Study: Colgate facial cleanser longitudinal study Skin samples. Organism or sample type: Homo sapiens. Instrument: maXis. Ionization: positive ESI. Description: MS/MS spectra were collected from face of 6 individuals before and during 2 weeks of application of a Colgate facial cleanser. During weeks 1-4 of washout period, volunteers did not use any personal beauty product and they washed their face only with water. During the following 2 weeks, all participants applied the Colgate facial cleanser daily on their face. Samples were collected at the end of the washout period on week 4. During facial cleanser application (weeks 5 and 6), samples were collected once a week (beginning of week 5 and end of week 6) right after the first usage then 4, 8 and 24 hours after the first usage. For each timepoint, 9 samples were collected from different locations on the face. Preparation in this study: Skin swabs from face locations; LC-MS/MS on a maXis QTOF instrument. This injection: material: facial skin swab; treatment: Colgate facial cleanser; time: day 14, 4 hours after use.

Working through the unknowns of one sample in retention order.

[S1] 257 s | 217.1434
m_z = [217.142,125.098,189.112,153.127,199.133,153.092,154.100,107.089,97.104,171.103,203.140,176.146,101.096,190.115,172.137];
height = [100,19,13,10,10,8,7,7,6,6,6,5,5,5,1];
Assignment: Likely formula C11H20O4 ([M+H]+, ion C11H21O4+).

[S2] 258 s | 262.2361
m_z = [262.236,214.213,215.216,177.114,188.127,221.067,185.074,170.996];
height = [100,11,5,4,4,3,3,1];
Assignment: Best ion formula, uncertain: C14H32NO3+. A better scan would help confirm this.

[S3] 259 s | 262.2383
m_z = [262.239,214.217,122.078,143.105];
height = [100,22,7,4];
annotation = ["precursor","C13H28NO+","","C8H15O2+"]
Assignment: Best ion formula, uncertain: C14H32NO3+. (p = 0.83)

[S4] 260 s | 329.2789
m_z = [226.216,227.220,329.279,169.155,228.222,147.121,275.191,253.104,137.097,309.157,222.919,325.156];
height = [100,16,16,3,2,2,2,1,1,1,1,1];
annotation = ["C14H28NO+","","precursor","","","","","","","","",""]
Assignment: Likely formula C18H36N2O3 ([M+H]+, ion C18H37N2O3+). A better scan would help confirm this. (p = 0.75)

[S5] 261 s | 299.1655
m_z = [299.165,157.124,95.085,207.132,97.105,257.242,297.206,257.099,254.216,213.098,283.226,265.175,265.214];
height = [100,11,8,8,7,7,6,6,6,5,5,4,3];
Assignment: Best ion formula, uncertain: C19H23O3+. A better scan would help confirm this.

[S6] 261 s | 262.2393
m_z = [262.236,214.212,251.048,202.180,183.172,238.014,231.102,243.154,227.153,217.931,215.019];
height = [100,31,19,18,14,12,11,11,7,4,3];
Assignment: Best ion formula, uncertain: C14H32NO3+. A better scan would help confirm this.

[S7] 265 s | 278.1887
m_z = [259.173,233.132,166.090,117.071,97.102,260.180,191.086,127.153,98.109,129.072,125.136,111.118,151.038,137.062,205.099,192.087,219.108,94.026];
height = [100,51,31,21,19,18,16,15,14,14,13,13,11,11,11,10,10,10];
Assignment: Neutral losses: C2H7N to 233.132. Fragments with one fitting formula: 117.071 C9H9+, 97.102 C7H13+. No formula scored well. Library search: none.

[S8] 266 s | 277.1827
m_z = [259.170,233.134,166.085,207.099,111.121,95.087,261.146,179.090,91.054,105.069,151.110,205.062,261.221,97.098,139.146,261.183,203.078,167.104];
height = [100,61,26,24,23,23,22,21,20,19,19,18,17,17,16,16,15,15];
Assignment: Fragments with one fitting formula: 95.087 C7H11+. No formula scored well. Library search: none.

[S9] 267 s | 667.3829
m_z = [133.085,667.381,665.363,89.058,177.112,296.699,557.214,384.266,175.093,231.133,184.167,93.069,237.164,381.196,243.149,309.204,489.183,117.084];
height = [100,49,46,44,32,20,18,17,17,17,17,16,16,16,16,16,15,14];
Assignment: No formula scored well. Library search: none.

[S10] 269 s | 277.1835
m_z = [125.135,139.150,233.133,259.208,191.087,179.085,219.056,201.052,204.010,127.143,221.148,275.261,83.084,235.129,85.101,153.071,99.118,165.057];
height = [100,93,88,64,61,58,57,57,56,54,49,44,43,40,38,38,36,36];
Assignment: Best ion formula, uncertain: C14H29O3S+. A better scan would help confirm this.

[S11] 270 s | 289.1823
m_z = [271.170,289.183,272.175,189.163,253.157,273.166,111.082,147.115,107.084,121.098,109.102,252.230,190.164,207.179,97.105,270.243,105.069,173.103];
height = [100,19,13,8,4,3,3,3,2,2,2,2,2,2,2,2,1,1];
annotation = ["C15H27O2S+","precursor","","C14H21+","","","","","","","","","","","","","",""]
Assignment: Likely formula C15H28O3S ([M+H]+, ion C15H29O3S+). A better scan would help confirm this. (p = 0.74)

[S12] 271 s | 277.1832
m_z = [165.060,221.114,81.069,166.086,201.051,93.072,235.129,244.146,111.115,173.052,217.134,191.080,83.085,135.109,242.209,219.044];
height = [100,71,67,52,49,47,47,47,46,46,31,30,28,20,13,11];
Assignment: Best ion formula, uncertain: C14H29O3S+. A better scan would help confirm this.

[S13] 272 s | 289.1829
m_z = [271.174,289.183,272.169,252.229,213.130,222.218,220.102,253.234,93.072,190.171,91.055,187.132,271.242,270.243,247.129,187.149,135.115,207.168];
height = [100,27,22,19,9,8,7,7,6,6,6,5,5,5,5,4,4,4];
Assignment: Best ion formula, uncertain: C15H29O3S+. A better scan would help confirm this.

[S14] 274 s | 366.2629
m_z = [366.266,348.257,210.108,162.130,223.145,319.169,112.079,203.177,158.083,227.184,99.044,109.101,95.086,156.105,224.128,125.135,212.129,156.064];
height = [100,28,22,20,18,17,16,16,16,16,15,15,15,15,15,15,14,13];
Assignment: Best ion formula, uncertain: C21H36NO4+. A better scan would help confirm this.

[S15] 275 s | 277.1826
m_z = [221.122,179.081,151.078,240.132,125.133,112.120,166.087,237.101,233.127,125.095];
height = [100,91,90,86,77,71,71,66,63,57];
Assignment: Best ion formula, uncertain: C14H29O3S+. A better scan would help confirm this.
